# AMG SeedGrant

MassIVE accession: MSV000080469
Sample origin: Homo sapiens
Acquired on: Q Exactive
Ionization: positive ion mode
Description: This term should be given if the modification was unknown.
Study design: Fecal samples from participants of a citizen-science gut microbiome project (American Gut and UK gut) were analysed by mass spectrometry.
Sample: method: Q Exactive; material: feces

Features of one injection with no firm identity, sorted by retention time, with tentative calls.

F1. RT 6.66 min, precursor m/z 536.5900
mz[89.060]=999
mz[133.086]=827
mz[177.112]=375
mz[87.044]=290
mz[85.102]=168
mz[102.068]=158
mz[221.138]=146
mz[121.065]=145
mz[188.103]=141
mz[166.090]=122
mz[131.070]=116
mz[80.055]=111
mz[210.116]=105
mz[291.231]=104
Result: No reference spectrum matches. No formula scored well. By mass alone: 131.070 C6H11O3+, 121.065 C8H9O+, 89.060 C4H9O2+, 87.044 C4H7O2+, 85.102 C6H13+.

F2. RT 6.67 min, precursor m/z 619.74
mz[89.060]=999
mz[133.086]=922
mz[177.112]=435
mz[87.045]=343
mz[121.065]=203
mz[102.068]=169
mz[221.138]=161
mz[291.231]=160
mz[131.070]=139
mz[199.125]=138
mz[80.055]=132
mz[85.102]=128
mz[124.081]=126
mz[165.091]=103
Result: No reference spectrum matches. No formula scored well. By mass alone: 131.070 C6H11O3+, 121.065 C8H9O+, 89.060 C4H9O2+, 87.045 C4H7O2+, 85.102 C6H13+.

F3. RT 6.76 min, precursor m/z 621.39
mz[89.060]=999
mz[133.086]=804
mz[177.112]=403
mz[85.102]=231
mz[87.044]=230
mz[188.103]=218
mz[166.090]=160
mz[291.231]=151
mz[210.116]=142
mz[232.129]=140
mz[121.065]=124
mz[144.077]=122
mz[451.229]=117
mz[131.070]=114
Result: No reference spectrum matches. No formula scored well. By mass alone: 144.077 C5H10N3O2+, 131.070 C6H11O3+, 121.065 C8H9O+, 89.060 C4H9O2+, 87.044 C4H7O2+, 85.102 C6H13+.

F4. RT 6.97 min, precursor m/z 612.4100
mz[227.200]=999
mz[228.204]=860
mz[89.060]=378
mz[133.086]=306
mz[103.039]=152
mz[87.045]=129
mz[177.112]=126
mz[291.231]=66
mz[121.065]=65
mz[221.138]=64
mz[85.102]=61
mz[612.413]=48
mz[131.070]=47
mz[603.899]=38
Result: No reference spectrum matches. No formula scored well. By mass alone: 121.065 C8H9O+, 103.039 C4H7O3+, 89.060 C4H9O2+, 87.045 C4H7O2+, 85.102 C6H13+.

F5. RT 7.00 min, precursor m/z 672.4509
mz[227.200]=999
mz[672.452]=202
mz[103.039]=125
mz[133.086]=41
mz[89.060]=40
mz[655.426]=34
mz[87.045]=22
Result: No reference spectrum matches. No formula scored well. By mass alone: 103.039 C4H7O3+.

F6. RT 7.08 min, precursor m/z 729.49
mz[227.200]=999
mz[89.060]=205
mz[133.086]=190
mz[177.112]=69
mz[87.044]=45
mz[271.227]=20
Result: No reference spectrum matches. No formula scored well. By mass alone: 89.060 C4H9O2+.

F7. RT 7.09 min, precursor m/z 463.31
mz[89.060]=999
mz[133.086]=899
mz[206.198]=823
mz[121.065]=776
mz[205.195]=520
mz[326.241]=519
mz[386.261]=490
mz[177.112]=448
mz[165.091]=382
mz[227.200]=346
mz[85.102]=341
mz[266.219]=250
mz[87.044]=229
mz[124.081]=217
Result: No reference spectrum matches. No formula scored well. By mass alone: 121.065 C8H9O+, 89.060 C4H9O2+, 87.044 C4H7O2+, 85.102 C6H13+.

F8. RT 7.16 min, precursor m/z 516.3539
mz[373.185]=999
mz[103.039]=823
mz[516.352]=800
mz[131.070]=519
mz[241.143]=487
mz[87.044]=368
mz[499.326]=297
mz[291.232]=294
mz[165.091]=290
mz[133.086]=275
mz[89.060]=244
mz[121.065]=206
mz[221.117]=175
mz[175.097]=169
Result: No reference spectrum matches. No formula scored well. By mass alone: 131.070 C6H11O3+, 121.065 C8H9O+, 103.039 C4H7O3+, 89.060 C4H9O2+, 87.044 C4H7O2+.

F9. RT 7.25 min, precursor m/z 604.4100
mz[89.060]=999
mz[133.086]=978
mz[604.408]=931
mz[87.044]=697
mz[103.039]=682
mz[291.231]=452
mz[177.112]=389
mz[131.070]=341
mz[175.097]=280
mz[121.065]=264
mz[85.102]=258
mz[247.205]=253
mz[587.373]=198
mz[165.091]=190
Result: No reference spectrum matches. No formula scored well. By mass alone: 131.070 C6H11O3+, 121.065 C8H9O+, 103.039 C4H7O3+, 89.060 C4H9O2+, 87.044 C4H7O2+, 85.102 C6H13+.

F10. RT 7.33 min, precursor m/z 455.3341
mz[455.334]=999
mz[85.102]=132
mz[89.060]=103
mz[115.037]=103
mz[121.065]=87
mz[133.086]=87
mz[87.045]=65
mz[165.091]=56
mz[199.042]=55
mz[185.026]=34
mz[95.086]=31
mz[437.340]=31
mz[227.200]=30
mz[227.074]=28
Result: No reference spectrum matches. No formula scored well. By mass alone: 121.065 C8H9O+, 95.086 C7H11+, 89.060 C4H9O2+, 87.045 C4H7O2+, 85.102 C6H13+.

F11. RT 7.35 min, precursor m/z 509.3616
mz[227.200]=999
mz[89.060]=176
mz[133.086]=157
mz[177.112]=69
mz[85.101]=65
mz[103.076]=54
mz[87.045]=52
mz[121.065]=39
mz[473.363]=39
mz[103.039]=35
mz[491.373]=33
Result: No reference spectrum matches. No formula scored well. By mass alone: 103.076 C5H11O2+, 89.060 C4H9O2+, 87.045 C4H7O2+, 85.101 C6H13+.

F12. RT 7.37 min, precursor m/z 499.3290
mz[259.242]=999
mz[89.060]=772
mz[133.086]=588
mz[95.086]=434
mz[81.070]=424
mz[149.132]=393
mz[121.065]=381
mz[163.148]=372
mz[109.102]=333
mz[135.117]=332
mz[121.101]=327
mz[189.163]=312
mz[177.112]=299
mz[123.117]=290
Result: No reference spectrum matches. No formula scored well. By mass alone: 163.148 C12H19+, 149.132 C11H17+, 135.117 C10H15+, 123.117 C9H15+, 121.101 C9H13+, 121.065 C8H9O+, 109.102 C8H13+, 95.086 C7H11+, 89.060 C4H9O2+, 81.070 C6H9+.

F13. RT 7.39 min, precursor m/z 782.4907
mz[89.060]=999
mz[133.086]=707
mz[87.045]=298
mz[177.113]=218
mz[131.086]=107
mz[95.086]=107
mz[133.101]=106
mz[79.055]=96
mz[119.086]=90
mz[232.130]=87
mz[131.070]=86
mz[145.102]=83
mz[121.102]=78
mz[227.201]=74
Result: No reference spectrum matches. No formula scored well. By mass alone: 145.102 C11H13+, 131.086 C10H11+, 131.070 C6H11O3+, 121.102 C9H13+, 119.086 C9H11+, 95.086 C7H11+, 89.060 C4H9O2+, 87.045 C4H7O2+, 79.055 C6H7+.

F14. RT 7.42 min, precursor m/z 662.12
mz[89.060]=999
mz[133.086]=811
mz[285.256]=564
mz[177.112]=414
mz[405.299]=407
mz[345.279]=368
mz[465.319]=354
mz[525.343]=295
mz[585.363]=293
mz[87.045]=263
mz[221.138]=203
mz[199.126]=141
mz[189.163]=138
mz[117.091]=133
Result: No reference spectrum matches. No formula scored well. By mass alone: 117.091 C6H13O2+, 89.060 C4H9O2+, 87.045 C4H7O2+.

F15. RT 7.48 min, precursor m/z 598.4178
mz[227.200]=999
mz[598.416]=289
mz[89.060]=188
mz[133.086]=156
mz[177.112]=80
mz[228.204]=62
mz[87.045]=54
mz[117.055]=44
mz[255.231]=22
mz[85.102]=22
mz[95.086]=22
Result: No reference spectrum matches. No formula scored well. By mass alone: 89.060 C4H9O2+, 87.045 C4H7O2+.

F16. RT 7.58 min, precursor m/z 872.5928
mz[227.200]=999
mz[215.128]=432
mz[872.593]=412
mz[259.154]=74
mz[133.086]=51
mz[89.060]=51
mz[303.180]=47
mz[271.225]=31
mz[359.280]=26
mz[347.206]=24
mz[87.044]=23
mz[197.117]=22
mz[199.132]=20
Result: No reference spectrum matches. No formula scored well. By mass alone: 89.060 C4H9O2+.

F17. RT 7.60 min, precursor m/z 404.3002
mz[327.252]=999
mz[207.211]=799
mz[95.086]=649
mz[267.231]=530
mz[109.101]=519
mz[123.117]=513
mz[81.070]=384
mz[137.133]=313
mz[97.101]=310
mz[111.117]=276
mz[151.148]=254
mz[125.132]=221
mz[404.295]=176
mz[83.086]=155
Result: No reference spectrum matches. No formula scored well. By mass alone: 151.148 C11H19+, 137.133 C10H17+, 125.132 C9H17+, 123.117 C9H15+, 111.117 C8H15+, 109.101 C8H13+, 97.101 C7H13+, 95.086 C7H11+, 83.086 C6H11+, 81.070 C6H9+.

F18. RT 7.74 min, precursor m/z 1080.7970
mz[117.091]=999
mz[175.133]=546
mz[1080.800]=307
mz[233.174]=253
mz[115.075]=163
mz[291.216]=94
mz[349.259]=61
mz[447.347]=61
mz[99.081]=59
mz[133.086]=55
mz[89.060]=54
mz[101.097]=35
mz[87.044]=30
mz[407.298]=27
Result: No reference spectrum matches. No formula scored well. By mass alone: 117.091 C6H13O2+, 115.075 C6H11O2+, 99.081 C6H11O+, 89.060 C4H9O2+.

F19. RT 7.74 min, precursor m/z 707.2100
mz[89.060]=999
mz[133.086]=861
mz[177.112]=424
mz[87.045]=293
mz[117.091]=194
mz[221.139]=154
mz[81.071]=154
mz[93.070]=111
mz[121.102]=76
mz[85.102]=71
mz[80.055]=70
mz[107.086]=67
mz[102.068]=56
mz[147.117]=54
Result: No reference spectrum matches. No formula scored well. By mass alone: 147.117 C11H15+, 121.102 C9H13+, 117.091 C6H13O2+, 107.086 C8H11+, 93.070 C7H9+, 89.060 C4H9O2+, 87.045 C4H7O2+, 85.102 C6H13+, 81.071 C6H9+.

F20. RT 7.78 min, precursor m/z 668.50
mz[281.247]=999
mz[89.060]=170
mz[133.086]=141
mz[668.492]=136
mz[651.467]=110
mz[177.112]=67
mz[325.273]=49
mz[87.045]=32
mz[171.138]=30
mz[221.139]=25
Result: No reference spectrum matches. No formula scored well. By mass alone: 89.060 C4H9O2+.

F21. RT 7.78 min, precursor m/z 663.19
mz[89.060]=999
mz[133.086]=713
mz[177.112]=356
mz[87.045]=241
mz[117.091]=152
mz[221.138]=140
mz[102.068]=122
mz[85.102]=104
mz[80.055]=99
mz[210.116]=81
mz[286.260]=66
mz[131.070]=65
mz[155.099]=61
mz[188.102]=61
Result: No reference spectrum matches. No formula scored well. By mass alone: 117.091 C6H13O2+, 89.060 C4H9O2+, 87.045 C4H7O2+.

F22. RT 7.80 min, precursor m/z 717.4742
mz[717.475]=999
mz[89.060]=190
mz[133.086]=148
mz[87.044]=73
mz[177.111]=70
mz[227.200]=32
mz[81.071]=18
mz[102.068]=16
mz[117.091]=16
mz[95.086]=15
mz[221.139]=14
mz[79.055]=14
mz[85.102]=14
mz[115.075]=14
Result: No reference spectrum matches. No formula scored well. By mass alone: 117.091 C6H13O2+, 115.075 C6H11O2+, 95.086 C7H11+, 89.060 C4H9O2+, 87.044 C4H7O2+, 85.102 C6H13+.

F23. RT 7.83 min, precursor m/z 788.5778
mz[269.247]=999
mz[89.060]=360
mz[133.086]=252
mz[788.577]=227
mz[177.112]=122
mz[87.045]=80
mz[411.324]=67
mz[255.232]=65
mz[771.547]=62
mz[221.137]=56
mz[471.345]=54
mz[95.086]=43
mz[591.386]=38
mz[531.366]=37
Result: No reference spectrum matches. No formula scored well. By mass alone: 89.060 C4H9O2+, 87.045 C4H7O2+.

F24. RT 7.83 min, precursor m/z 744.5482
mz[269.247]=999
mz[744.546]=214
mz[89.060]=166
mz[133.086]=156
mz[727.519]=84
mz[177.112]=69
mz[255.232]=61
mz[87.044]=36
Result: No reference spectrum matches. No formula scored well. By mass alone: 89.060 C4H9O2+.

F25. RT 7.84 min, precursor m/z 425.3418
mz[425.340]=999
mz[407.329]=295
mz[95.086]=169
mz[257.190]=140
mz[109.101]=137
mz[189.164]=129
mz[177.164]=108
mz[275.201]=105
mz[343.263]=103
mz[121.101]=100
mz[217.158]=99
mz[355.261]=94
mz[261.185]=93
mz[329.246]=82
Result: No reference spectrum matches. No formula scored well. By mass alone: 121.101 C9H13+, 109.101 C8H13+, 95.086 C7H11+.

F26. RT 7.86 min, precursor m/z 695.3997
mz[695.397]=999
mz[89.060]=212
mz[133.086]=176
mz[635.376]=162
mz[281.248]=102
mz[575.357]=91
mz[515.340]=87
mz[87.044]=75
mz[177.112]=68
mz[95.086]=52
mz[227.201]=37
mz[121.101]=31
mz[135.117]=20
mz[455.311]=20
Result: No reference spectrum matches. No formula scored well. By mass alone: 135.117 C10H15+, 121.101 C9H13+, 95.086 C7H11+, 89.060 C4H9O2+, 87.044 C4H7O2+.

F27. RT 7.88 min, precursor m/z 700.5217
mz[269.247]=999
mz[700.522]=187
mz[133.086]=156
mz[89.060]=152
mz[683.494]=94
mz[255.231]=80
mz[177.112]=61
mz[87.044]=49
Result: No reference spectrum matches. No formula scored well. By mass alone: 89.060 C4H9O2+.

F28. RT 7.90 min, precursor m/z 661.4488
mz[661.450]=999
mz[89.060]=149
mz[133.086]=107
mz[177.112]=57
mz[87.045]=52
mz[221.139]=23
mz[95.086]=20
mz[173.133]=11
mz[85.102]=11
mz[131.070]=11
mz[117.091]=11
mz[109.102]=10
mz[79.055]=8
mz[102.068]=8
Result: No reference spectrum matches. No formula scored well. By mass alone: 173.133 C13H17+, 131.070 C6H11O3+, 117.091 C6H13O2+, 109.102 C8H13+, 95.086 C7H11+, 89.060 C4H9O2+, 87.045 C4H7O2+, 85.102 C6H13+, 79.055 C6H7+.

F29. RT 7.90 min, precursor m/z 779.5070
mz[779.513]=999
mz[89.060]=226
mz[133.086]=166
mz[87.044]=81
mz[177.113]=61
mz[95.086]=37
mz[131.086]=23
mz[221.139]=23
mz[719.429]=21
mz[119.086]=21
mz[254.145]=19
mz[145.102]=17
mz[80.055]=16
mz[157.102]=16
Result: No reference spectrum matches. No formula scored well. By mass alone: 131.086 C10H11+, 95.086 C7H11+, 89.060 C4H9O2+, 87.044 C4H7O2+.
